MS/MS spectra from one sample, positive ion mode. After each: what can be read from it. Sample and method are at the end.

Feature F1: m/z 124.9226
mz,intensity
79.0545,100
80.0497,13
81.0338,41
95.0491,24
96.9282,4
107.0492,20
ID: Not annotated. Retention time: 59 s.

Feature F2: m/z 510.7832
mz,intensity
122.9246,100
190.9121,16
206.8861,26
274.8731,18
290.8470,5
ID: Likely inorganic or metal-containing ion. Estimated probability 0.80. Retention time: 59 s.

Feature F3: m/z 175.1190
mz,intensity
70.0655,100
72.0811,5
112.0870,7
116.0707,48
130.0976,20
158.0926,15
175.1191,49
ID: Likely Arginine, NC(N)=NCCCC(N)C(=O)O (C6H14N4O2, [M+H]+). Class: Carboxylic acids and derivatives. Estimated probability 0.84. Retention time: 60 s.
Structure candidates for C6H14N4O2 [M+H]+, most likely first: 0.84 Arginine, NC(N)=NCCCC(N)C(=O)O; 0.16 not listed
Fragment ions: 175.1191: C6H15N4O2+ (precursor); 158.0926: C6H12N3O2+; 130.0976: C5H12N3O+; 116.0707: C5H10NO2+ from *CCCC(N)C(=O)O; 112.0870: C5H10N3+; 72.0811: C4H10N+; 70.0655: C4H8N+

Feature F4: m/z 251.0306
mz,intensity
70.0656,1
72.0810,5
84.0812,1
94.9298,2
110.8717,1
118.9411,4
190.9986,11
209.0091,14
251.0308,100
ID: Tentative formulas, best first: C11H11N2OS2+ (score 0.79, explains 73%). Top candidate: [M+H]+ of C11H10N2OS2. Under C11H11N2OS2+: assigned ions: 209.0091 C10H9OS2+, 190.9986 C10H7S2+. Retention time: 60 s.

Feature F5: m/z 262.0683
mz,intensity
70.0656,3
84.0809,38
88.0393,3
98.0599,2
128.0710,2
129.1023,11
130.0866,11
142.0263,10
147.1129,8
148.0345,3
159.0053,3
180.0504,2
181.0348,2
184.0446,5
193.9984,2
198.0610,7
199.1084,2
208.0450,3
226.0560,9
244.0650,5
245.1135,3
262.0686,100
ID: Small ions: 129.1023 C6H13N2O+, 128.0710 C6H10NO2+, 98.0599 C5H8NO+, 88.0393 C3H6NO2+, 84.0809 C5H10N+, 70.0656 C4H8N+. Often a marker: 84.0809 (lysine or pipecolate immonium); isomers are possible. Tentative formulas, best first: C6H17NO8P+ (score 0.44, explains 72%). Retention time: 60 s.

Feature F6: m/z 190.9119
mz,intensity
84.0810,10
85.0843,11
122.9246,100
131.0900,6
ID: Probably not a sample metabolite as such: salt cluster ion, C2H2O4NaK2+. Estimated probability 0.97. Retention time: 60 s.

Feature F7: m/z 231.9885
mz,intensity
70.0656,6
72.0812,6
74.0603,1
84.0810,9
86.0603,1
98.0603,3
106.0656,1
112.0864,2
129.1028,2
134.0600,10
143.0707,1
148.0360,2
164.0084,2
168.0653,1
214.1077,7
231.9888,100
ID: Not annotated. Retention time: 61 s.

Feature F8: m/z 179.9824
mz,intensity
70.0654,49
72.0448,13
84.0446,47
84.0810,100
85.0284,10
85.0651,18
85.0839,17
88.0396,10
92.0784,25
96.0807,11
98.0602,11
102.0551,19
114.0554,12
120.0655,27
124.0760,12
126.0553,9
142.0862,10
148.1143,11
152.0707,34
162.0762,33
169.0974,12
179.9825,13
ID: Unknown. Retention time: 62 s.

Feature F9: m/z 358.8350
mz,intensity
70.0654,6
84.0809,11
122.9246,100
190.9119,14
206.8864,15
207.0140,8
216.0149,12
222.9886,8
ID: Likely inorganic or metal-containing ion. Estimated probability 0.80. Retention time: 62 s.

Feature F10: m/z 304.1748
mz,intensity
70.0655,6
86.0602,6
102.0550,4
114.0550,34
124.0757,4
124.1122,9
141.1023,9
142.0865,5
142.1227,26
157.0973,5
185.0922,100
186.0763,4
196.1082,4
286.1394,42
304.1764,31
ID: Neutral losses: C6H10O5 to 142.1227. Small ions: 142.1227 C8H16NO+, 142.0865 C7H12NO2+, 141.1023 C7H13N2O+, 124.1122 C8H14N+, 114.0550 C5H8NO2+, 86.0602 C4H8NO+, 70.0655 C4H8N+. Retention time: 63 s.

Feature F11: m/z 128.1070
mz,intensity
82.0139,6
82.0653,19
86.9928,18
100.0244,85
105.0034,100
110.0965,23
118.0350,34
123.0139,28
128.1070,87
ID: Composition C7H14NO+; not identified further. Much of the strong signal is not assigned to this ion. Retention time: 63 s.

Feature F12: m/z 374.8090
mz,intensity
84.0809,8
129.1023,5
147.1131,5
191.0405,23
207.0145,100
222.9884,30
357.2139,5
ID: Small ions: 147.1131 C6H15N2O2+, 129.1023 C6H13N2O+, 84.0809 C5H10N+. Retention time: 63 s.

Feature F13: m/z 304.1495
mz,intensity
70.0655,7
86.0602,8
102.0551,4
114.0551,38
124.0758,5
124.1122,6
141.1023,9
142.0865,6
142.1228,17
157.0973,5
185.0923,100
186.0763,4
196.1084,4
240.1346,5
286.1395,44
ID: Likely Nicotianamine, NC(CCNC(CCN1CCC1C(=O)O)C(=O)O)C(=O)O (C12H21N3O6, [M+H]+). Class: Carboxylic acids and derivatives. Estimated probability 0.75. Retention time: 63 s.
Structure candidates for C12H21N3O6 [M+H]+, most likely first: 0.75 Nicotianamine, NC(CCNC(CCN1CCC1C(=O)O)C(=O)O)C(=O)O; 0.25 not listed
Fragment ions: 286.1395: C12H20N3O5+; 240.1346: C11H18N3O3+; 196.1084: C9H14N3O2+; 186.0763: C8H12NO4+ from *C(CCN1CCC1C(=O)O)C(=O)O; 185.0923: C8H13N2O3+; 157.0973: C7H13N2O2+; 142.1228: C8H16NO+; 142.0865: C7H12NO2+; 141.1023: C7H13N2O+; 124.1122: C8H14N+; 124.0758: C7H10NO+; 114.0551: C5H8NO2+ from *CN1CCC1C(=O)O; 102.0551: C4H8NO2+; 86.0602: C4H8NO+; 70.0655: C4H8N+

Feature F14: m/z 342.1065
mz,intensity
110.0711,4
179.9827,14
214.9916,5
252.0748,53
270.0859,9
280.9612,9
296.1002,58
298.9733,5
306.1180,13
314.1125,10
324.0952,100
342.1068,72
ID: [M+K]+ of C12H21N3O6; best candidate, uncertain: Nicotianamine, NC(CCNC(CCN1CCC1C(=O)O)C(=O)O)C(=O)O. Class: Carboxylic acids and derivatives. Another ion of the same compound would help confirm this. Estimated probability 0.65. Retention time: 64 s.
Fragment ions: 342.1068: C12H21KN3O6+ (precursor); 324.0952: C12H19KN3O5+; 314.1125: C11H21KN3O5+; 296.1002: C11H19KN3O4+; 270.0859: C9H17KN3O4+; 252.0748: C9H15KN3O3+; 179.9827: C6H5KO4+•; 110.0711: C5H8N3+

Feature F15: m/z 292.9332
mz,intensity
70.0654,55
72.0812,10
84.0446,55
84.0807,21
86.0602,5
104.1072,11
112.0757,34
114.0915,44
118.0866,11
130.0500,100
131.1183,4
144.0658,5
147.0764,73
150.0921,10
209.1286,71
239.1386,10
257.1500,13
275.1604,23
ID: Small ions: 86.0602 C4H8NO+, 84.0807 C5H10N+, 84.0446 C4H6NO+, 72.0812 C4H10N+, 70.0654 C4H8N+. Often a marker: 84.0807 (lysine or pipecolate immonium), 84.0446 (glutamate or glutamine fragment), 70.0654 (proline immonium); isomers are possible. Retention time: 64 s.

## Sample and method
Source: Solanum lycopersicum
Instrument: Q Exactive
Sample: material: Seedling; extract: methanol-water (1:1); time: 24h; method: Scherzo column, positive ESI, Q Exactive
Study: Tomato Endophyte Positive Mode
Keywords: Tomato, Endophyte
